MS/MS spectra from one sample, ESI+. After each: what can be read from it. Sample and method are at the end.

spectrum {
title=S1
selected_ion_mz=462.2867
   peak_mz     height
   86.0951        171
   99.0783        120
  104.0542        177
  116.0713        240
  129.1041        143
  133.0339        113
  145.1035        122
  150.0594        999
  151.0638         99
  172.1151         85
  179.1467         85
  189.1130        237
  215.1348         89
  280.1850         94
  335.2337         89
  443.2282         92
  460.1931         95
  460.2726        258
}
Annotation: Fragments with one fitting formula: 116.0713 C5H10NO2+, 86.0951 C5H12N+. Observed at 3.8 min.

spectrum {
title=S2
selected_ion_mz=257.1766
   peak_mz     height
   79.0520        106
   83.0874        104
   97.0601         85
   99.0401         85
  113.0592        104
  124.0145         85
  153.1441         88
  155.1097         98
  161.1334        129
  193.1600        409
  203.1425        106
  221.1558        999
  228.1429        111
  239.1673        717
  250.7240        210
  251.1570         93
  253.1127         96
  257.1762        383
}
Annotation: Best ion formula, uncertain: C14H25O4+. Observed at 3.9 min.
Peak formulas, by exact mass: 83.0874 C6H11+; 113.0592 C6H9O2+; 161.1334 C12H17+; 193.1600 C13H21O+; 203.1425 C14H19O+; 221.1558 C14H21O2+; 239.1673 C14H23O3+; 257.1762 precursor

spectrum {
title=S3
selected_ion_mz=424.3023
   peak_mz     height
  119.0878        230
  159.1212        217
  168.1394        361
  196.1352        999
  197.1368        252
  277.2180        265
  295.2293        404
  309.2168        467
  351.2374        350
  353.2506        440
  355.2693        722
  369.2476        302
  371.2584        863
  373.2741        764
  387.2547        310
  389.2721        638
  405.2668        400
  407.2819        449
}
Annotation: Best ion formula, uncertain: C24H42NO5+. A better scan would help confirm this. Observed at 4.8 min.
Peak formulas, by exact mass: 119.0878 C9H11+; 168.1394 C10H18NO+; 196.1352 C11H18NO2+; 277.2180 C18H29O2+; 295.2293 C18H31O3+; 353.2506 C24H33O2+; 371.2584 C24H35O3+; 389.2721 C24H37O4+; 407.2819 C24H39O5+

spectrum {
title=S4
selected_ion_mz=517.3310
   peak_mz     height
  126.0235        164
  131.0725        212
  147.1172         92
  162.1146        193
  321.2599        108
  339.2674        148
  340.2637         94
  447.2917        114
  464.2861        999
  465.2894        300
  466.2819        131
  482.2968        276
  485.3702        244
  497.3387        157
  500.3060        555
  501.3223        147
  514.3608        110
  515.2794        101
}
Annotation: Tentatively Taurodeoxycholic acid, CC(CCC(=O)NCCS(=O)(=O)O)C1CCC2C3CCC4CC(O)CCC4(C)C3CC(O)C12C or a related isomer (C26H45NO6S, [M+NH4]+). Likely class: Steroids and steroid derivatives. Observed at 5.2 min.
Peak formulas, by exact mass: 126.0235 C2H8NO3S+; 131.0725 C6H11O3+; 147.1172 C11H15+; 162.1146 C7H16NO3+; 340.2637 C23H34NO+; 447.2917 C22H43N2O5S+; 464.2861 C26H42NO4S+; 482.2968 C26H44NO5S+; 500.3060 C26H46NO6S+
Chance of each structure for C26H45NO6S [M+NH4]+: Taurodeoxycholic acid, CC(CCC(=O)NCCS(=O)(=O)O)C1CCC2C3CCC4CC(O)CCC4(C)C3CC(O)C12C: 26%; CC(CCC(=O)NCCS(=O)(=O)O)C1CCC2C3C(O)CC4C(O)CCCC4(C)C3CCC12C: 14%; CC(CCC(=O)NC(C)S(=O)(=O)O)C1CCC2C3C(O)CC4CC(O)CCC4(C)C3CCC12C: 14%; other: 46%

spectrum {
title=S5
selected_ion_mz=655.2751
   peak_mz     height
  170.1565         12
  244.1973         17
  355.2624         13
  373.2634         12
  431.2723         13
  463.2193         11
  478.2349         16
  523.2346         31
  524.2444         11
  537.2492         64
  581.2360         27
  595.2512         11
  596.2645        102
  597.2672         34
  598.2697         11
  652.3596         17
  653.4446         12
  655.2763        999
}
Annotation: Best ion formula, uncertain: C33H44NaO12+. Observed at 5.6 min.
Peak formulas, by exact mass: 373.2634 C20H37O6+; 595.2512 C31H40NaO10+; 655.2763 precursor

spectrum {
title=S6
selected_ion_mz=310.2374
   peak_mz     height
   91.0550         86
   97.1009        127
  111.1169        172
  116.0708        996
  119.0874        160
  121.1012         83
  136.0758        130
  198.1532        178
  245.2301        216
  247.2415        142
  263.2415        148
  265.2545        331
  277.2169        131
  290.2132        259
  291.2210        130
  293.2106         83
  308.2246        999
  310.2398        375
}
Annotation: Best ion formula, uncertain: C18H32NO3+. Observed at 4.2 min.

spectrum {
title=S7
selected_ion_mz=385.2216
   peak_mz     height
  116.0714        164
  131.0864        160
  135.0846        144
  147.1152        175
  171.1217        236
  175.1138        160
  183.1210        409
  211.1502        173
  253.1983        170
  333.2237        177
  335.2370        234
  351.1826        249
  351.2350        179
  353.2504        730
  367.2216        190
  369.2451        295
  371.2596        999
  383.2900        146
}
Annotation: Neutral losses: H2S to 351.2350. Fragments with one fitting formula: 116.0714 C5H10NO2+. Observed at 4.3 min.

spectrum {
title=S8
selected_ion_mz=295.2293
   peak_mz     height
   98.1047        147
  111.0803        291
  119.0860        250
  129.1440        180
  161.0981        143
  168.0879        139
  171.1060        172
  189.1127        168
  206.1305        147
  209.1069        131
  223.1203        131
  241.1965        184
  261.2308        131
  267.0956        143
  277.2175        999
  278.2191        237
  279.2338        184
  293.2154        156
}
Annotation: Candidate ion formulas, none certain: C18H31O3+, score 0.83. The first would be C18H30O3 as [M+H]+. Under C18H31O3+: fragment formulas: 277.2175 C18H29O2+, 241.1965 C18H25+, 161.0981 C11H13O+, 119.0860 C9H11+, 111.0803 C7H11O+. Neutral losses: H2O to 277.2175, 3 H2O to 241.1965. Observed at 4.9 min.

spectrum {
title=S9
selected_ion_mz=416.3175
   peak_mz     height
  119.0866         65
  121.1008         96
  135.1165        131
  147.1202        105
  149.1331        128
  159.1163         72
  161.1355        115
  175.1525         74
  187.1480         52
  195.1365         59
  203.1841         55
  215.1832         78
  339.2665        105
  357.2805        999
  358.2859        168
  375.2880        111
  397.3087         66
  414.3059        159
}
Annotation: Composition C26H42NO3+; not identified further. Likely class: Steroids and steroid derivatives. A better scan would help confirm this. Observed at 5.9 min.
Peak formulas, by exact mass: 119.0866 C9H11+; 121.1008 C9H13+; 135.1165 C10H15+; 149.1331 C11H17+; 159.1163 C12H15+; 187.1480 C14H19+; 215.1832 C16H23+; 339.2665 C24H35O+; 357.2805 C24H37O2+; 375.2880 C24H39O3+

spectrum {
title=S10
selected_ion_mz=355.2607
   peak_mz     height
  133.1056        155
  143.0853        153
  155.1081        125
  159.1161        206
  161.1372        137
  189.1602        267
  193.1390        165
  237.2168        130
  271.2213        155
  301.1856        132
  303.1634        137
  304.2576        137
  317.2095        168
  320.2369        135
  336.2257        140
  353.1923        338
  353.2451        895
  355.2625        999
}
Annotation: Best ion formula, uncertain: C24H35O2+. A better scan would help confirm this. Observed at 4.6 min.

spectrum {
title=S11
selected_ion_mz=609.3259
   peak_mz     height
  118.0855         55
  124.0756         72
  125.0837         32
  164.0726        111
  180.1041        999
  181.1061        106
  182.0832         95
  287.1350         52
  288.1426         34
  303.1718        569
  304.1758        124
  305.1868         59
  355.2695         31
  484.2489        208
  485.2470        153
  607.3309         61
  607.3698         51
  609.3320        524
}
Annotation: C33H45N4O7+; most likely C33H44N4O7 as [M+H]+. No structure assigned. Likely class: Tetrapyrroles and derivatives. Observed at 4.7 min.
Peak formulas, by exact mass: 124.0756 C7H10NO+; 164.0726 C9H10NO2+; 180.1041 C10H14NO2+; 182.0832 C9H12NO3+; 287.1350 C11H19N4O5+; 303.1718 C17H23N2O3+; 609.3320 precursor
Chance of each structure for C33H44N4O7 [M+H]+: CCC1=C(C)C(Cc2[nH]c(Cc3[nH]c(CC4NC(=O)C(C)=C4CCO)c(C)c3CCC(=O)O)c(CCC(=O)O)c2C)NC1=O: 30%; CC=C1C(=O)NC(Cc2[nH]c(Cc3[nH]c(=CC4NC(=O)C(C)C4CC)c(=CO)c3CCC(=O)O)c(CCC(=O)O)c2C)C1C: 4%; CCC1C(=O)NC(Cc2[nH]c(Cc3[nH]c(C=C4NC(=O)C(C)C4CC)c(C)c3CCC(=O)O)c(CCC(=O)O)c2C)C1=CO: 4%; other: 62%

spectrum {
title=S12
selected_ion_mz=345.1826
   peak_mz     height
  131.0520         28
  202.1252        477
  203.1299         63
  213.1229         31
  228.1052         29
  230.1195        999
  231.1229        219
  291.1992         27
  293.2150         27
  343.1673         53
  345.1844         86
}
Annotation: C19H25N2O4+; most likely C19H24N2O4 as [M+H]+. No structure assigned. Observed at 3.9 min.
Peak formulas, by exact mass: 202.1252 C13H16NO+; 230.1195 C14H16NO2+; 345.1844 precursor
Chance of each structure for C19H24N2O4 [M+H]+: CC(C)C(NC(=O)C=Cc1ccccc1)C(=O)N1CCCC1C(=O)O: 16%; O=C(O)C1CCCN1C(=O)C1CCCN1C(=O)CCc1ccccc1 (in silico): 7%; other: 77%

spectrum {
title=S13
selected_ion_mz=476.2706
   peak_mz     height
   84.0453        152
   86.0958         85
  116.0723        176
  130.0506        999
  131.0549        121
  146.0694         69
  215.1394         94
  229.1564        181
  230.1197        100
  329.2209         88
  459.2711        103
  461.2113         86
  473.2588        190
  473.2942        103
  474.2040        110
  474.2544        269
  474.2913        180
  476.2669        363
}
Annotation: Fragments with one fitting formula: 116.0723 C5H10NO2+, 86.0958 C5H12N+. Observed at 3.6 min.

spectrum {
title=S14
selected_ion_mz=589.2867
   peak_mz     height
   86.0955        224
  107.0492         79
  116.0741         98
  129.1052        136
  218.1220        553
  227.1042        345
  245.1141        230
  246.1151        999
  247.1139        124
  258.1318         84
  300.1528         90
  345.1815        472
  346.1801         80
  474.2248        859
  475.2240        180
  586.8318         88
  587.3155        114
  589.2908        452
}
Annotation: C29H41N4O9+; most likely C29H40N4O9 as [M+H]+. No structure assigned. Observed at 3.3 min.
Peak formulas, by exact mass: 86.0955 C5H12N+; 107.0492 C7H7O+; 227.1042 C10H15N2O4+; 245.1141 C10H17N2O5+; 246.1151 C14H16NO3+; 247.1139 C18H15O+; 300.1528 C20H18N3+; 474.2248 C24H32N3O7+; 589.2908 precursor

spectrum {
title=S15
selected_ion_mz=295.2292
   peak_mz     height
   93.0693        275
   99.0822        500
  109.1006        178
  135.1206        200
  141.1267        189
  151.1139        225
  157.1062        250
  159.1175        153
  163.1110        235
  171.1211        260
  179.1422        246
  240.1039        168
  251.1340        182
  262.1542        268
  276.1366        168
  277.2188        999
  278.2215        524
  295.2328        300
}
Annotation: Composition C18H31O3+; not identified further. Observed at 4.1 min.

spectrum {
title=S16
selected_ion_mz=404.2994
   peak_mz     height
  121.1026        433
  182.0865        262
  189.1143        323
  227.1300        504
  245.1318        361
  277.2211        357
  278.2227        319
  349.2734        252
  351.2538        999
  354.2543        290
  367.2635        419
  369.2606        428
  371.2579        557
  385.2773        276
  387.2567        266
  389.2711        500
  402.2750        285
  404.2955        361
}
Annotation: Neutral losses: H2O + NH3 to 369.2606. Fragments with one fitting formula: 121.1026 C9H13+. Observed at 5.7 min.

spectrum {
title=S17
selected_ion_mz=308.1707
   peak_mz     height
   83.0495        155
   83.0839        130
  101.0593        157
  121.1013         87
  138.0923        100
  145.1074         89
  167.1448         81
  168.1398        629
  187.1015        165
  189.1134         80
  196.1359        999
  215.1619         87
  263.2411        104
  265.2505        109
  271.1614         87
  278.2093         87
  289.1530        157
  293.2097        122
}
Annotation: Candidate ion formulas, none certain: C13H26NO7+, score 0.34; C17H26NO2S+, score 0.08. Observed at 3.6 min.

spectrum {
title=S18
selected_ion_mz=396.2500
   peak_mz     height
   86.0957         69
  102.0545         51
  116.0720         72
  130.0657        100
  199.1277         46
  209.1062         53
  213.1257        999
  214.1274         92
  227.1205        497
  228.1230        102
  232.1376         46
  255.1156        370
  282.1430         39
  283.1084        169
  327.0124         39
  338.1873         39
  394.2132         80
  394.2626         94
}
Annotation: C20H34N3O5+; most likely C20H33N3O5 as [M+H]+. No structure assigned. Observed at 3.4 min.

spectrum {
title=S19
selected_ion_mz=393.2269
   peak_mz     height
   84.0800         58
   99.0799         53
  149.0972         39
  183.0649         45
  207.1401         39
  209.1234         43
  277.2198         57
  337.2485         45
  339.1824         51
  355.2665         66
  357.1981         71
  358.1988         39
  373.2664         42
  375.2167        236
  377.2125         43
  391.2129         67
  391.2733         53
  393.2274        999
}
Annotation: Neutral losses: H2O to 375.2167. Fragments with one fitting formula: 84.0800 C5H10N+. Observed at 4.2 min.

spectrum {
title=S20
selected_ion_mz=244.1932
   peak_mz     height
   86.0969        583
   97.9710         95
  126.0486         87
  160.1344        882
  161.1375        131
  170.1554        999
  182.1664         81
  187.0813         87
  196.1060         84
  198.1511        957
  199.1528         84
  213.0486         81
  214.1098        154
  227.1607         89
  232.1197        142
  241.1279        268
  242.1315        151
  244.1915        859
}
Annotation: Candidate ion formulas, none certain: C13H26NO3+, score 0.50. Neutral losses: C2H6O to 198.1511. Fragments with one fitting formula: 86.0969 C5H12N+. Observed at 5.5 min.

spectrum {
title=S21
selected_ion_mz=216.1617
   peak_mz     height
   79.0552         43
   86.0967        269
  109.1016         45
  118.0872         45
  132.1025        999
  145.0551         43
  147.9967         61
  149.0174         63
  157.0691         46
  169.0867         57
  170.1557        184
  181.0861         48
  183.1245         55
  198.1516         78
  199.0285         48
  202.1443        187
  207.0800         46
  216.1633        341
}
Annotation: C11H22NO3+; most likely C11H21NO3 as [M+H]+. No structure assigned. Likely class: Carboxylic acids and derivatives. Observed at 4.0 min.
Peak formulas, by exact mass: 79.0552 C6H7+; 86.0967 C5H12N+; 109.1016 C8H13+; 118.0872 C5H12NO2+; 132.1025 C6H14NO2+; 170.1557 C10H20NO+; 198.1516 C11H20NO2+; 202.1443 C10H20NO3+

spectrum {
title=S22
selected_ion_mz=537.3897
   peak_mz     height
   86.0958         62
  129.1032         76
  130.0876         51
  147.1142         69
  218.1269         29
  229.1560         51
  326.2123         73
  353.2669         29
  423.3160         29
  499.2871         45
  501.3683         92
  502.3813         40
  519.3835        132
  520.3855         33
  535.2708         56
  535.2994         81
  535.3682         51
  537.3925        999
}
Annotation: C30H53N2O6+; most likely C30H52N2O6 as [M+H]+. No structure assigned. Likely class: Steroids and steroid derivatives. A better scan would help confirm this. Observed at 3.7 min.
Peak formulas, by exact mass: 86.0958 C5H12N+; 129.1032 C6H13N2O+; 130.0876 C6H12NO2+; 147.1142 C6H15N2O2+; 229.1560 C11H21N2O3+; 501.3683 C30H49N2O4+; 519.3835 C30H51N2O5+; 537.3925 precursor

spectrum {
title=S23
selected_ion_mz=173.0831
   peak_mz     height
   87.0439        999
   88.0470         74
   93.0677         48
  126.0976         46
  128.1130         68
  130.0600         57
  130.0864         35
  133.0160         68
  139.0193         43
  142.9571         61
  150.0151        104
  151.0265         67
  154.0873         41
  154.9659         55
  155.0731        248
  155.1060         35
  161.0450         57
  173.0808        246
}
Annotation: The ion at 87.0439 would be the monomer if this is a proton-bound dimer. Candidate ion formulas, none certain: C8H13O4+, score 0.11. Neutral losses: H2O to 155.0731. Observed at 3.3 min.

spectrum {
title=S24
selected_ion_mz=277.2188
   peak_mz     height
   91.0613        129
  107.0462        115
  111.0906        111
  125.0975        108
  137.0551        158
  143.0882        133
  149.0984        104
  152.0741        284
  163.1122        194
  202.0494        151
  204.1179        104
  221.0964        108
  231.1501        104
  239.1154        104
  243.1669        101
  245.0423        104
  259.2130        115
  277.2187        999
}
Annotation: No confident match or formula. Observed at 4.1 min.

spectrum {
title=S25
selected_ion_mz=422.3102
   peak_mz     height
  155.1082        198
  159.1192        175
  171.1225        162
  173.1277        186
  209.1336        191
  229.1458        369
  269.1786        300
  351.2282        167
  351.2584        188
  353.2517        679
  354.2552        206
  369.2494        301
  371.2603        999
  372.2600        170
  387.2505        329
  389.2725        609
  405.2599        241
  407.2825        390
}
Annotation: Candidate ion formulas, none certain: C28H40NO2+, score 0.12. Observed at 4.6 min.

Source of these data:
Organism or sample type: Mus musculus
Mass spectrometer: maXis
Preparation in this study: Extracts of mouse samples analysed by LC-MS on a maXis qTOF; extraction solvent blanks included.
Genotype: Cd8a knockout
Model: MUP-uPA
Data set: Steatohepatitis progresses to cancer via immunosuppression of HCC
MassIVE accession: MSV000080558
